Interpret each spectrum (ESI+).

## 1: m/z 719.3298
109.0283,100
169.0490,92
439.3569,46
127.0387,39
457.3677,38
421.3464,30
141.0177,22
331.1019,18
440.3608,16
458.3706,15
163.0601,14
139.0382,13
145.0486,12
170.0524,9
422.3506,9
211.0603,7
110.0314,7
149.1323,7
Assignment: Fragments with one fitting formula: 149.1323 C11H17+, 127.0387 C6H7O3+, 109.0283 C6H5O2+. No confident formula. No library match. RT 5.4 min.

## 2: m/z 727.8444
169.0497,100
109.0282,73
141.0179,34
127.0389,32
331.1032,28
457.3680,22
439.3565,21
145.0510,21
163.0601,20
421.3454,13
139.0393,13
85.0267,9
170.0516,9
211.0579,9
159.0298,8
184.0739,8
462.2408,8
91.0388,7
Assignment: Fragments with one fitting formula: 141.0179 C6H5O4+, 139.0393 C7H7O3+, 127.0389 C6H7O3+, 109.0282 C6H5O2+, 91.0388 C3H7O3+. No confident formula. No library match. RT 5.4 min.

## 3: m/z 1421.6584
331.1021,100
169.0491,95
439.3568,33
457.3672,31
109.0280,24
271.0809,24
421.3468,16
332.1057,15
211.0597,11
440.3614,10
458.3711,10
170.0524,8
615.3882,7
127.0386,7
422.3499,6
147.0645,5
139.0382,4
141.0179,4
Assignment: Fragments with one fitting formula: 127.0386 C6H7O3+, 109.0280 C6H5O2+. No confident formula. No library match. RT 5.4 min.

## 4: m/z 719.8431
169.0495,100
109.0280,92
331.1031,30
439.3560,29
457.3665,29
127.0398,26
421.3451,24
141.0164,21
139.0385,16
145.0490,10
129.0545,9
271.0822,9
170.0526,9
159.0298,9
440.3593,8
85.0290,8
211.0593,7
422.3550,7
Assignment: Fragments with one fitting formula: 139.0385 C7H7O3+, 129.0545 C6H9O3+, 109.0280 C6H5O2+. No confident formula. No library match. RT 5.4 min.

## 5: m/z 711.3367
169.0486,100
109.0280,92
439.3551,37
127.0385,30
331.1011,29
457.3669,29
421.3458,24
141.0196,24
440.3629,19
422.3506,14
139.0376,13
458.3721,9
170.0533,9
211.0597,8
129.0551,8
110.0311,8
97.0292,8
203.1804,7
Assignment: Fragments with one fitting formula: 127.0385 C6H7O3+, 109.0280 C6H5O2+. No confident formula. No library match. RT 5.5 min.

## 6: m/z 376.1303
251.0810,100 C15H11N2O2+
233.0708,96 C15H9N2O+
205.0759,49 C14H9N2+
279.0755,41 C16H11N2O3+ (C5H7NO lost)
252.0861,13
261.0630,11
234.0750,10
376.1267,5 C21H18N3O4+ precursor
Assignment: Ion formula probably C21H18N3O4+. Confidence 0.60. RT 5.5 min.
Ranked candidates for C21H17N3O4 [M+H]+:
O=C(O)C1CCCN1C(=O)c1cc2c([nH]c3ccccc32)c(-c2ccoc2)n1 (in silico) (0.14)
none of these (0.86)

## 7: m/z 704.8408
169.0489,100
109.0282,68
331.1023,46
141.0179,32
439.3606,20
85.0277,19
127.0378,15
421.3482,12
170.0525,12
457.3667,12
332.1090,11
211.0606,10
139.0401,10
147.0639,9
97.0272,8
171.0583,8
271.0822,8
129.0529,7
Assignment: Fragments with one fitting formula: 141.0179 C6H5O4+, 109.0282 C6H5O2+, 85.0277 C4H5O2+. No confident formula. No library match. RT 5.5 min.

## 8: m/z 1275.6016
169.0492,100 C8H9O4+
331.1023,90 C14H19O9+
439.3572,31 C30H47O2+
109.0282,31 C6H5O2+
457.3678,25 C30H49O3+
271.0810,21 C12H15O7+
421.3470,18 C30H45O+
332.1059,13
211.0601,11 C10H11O5+
440.3608,9
170.0526,9
458.3708,8
141.0180,8 C6H5O4+
127.0386,8 C6H7O3+
422.3510,6
163.0598,5 C6H11O5+
139.0382,4 C7H7O3+
615.3890,4
Assignment: Likely Soyasaponin Af, CC(=O)OCC1OC(OC2C(O)COC(OC3C(O)C(C)(C)CC4C5=CCC6C7(C)CCC(OC8OC(C(=O)O)C(O)C(O)C8OC8OC(CO)C(O)C(O)C8O)C(C)(CO)C7CCC6(C)C5(C)CCC43C)C2O)C(OC(C)=O)C(OC(C)=O)C1OC(C)=O or a close isomer (C61H94O28, [M+H]+). Class: Organooxygen compounds. Confidence 0.78. RT 5.6 min.
Ranked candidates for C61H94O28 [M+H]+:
Soyasaponin Af, CC(=O)OCC1OC(OC2C(O)COC(OC3C(O)C(C)(C)CC4C5=CCC6C7(C)CCC(OC8OC(C(=O)O)C(O)C(O)C8OC8OC(CO)C(O)C(O)C8O)C(C)(CO)C7CCC6(C)C5(C)CCC43C)C2O)C(OC(C)=O)C(OC(C)=O)C1OC(C)=O (0.78)
none of these (0.22)

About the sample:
Source given for the study: food metagenome
MS platform: maXis
Preparation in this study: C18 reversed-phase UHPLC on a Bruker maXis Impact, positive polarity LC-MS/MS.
Study design: A test dataset of diverse food samples (plant, meat, dairy, fish, processed foods) analysed by untargeted LC-MS/MS for a food ontology and metabolomics workshop. Each run is a different food item; no experimental intervention is designed.
Run details: method: maXis Impact C18 RP-UHPLC positive mode; material: extra firm tofu, fried with multiple ingredients; setting: food
Study: GFOP CMI workshop test data
MassIVE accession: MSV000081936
